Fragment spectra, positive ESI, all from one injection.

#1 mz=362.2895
67.0546	34 C5H7+
71.0495	24 C4H7O+
81.0701	42 C6H9+
109.1012	53 C8H13+
125.0959	37 C8H13O+
155.1065	54 C9H15O2+
173.1172	100 C9H17O3+
187.1324	33 C10H19O3+
203.1276	22 C10H19O4+
277.2150	40 C18H29O2+ loss of CH11NO3
Assignment: A weak lead: FA 19:1;O3, C19H36O5, [M+NH4]+. Retention 4.4 min.

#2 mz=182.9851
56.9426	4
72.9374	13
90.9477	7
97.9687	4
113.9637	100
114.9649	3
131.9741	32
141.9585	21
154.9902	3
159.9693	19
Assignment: Reads as inorganic or metal-containing ion. Retention 4.4 min.

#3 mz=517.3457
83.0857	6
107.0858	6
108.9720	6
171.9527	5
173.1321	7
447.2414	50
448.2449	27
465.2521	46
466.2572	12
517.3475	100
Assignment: Ion formula probably C29H50NaO6+. A better scan would help confirm this. Much of the strong signal is not assigned to this ion. Retention 4.4 min.

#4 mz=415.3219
81.0700	22 C6H9+
95.0855	28 C7H11+
107.0857	23 C8H11+
118.0862	37
119.0854	17 C9H11+
145.1008	17 C11H13+
147.1169	18 C11H15+
397.3098	100 C27H41O2+ loss of H2O
398.3123	30
415.3195	27 precursor
Assignment: [M+H-2H2O]+ of C27H46O5; probably trihydroxycholestanoic acid, CC(CCCC(C)C1CCC2C3C(O)CC4CC(O)CCC4(C)C3CC(O)C12C)C(=O)O or a near isomer. Likely class: Steroids and steroid derivatives. Retention 4.4 min.
Chance of each structure for C27H46O5 [M+H-2H2O]+: trihydroxycholestanoic acid, CC(CCCC(C)C1CCC2C3C(O)CC4CC(O)CCC4(C)C3CC(O)C12C)C(=O)O (0.20); CC(CCCC(C)C1CC(O)C2C3C(O)CC4CC(O)CCC4(C)C3CCC12C)C(=O)O (0.06); CCC1C(O)C2C(CC(O)C3(C)C(C(C)CC(C)C(=O)O)CCC23)C2(C)CCC(O)CC12 (0.04); something else (0.70)

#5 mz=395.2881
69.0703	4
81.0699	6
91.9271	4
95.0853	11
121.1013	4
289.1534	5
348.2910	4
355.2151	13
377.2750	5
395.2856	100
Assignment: Low-mass fragments fit 121.1013 C9H13+, 95.0853 C7H11+, 81.0699 C6H9+, 69.0703 C5H9+. Retention 4.5 min.

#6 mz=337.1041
69.0703	8 C5H9+
81.0700	11 C6H9+
95.0854	26 C7H11+
101.0600	6 C5H9O2+
133.1012	8 C10H13+
171.1366	6
173.1330	7
296.0338	7
303.7920	6
337.1044	100 precursor
Assignment: Ion formula probably C18H18NaO5+. A better scan would help confirm this. Retention 4.5 min.

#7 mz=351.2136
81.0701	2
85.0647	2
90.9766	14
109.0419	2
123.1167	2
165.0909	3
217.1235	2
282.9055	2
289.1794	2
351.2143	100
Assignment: Low-mass fragments fit 123.1167 C9H15+, 81.0701 C6H9+. Retention 4.5 min.

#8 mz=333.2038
81.0700	20 C6H9+
95.0855	19 C7H11+
109.1012	17 C8H13+
149.0596	52 C9H9O2+
161.1325	12 C12H17+
165.0909	32 C10H13O2+
173.1174	20 C9H17O3+
203.1068	17
279.2323	24
333.2031	100 precursor
Assignment: C18H30NaO4+; most likely C18H30O4 as [M+Na]+. No structure assigned. Retention 4.5 min.

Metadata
Sample origin: Mus musculus
Acquired on: Q Exactive
Study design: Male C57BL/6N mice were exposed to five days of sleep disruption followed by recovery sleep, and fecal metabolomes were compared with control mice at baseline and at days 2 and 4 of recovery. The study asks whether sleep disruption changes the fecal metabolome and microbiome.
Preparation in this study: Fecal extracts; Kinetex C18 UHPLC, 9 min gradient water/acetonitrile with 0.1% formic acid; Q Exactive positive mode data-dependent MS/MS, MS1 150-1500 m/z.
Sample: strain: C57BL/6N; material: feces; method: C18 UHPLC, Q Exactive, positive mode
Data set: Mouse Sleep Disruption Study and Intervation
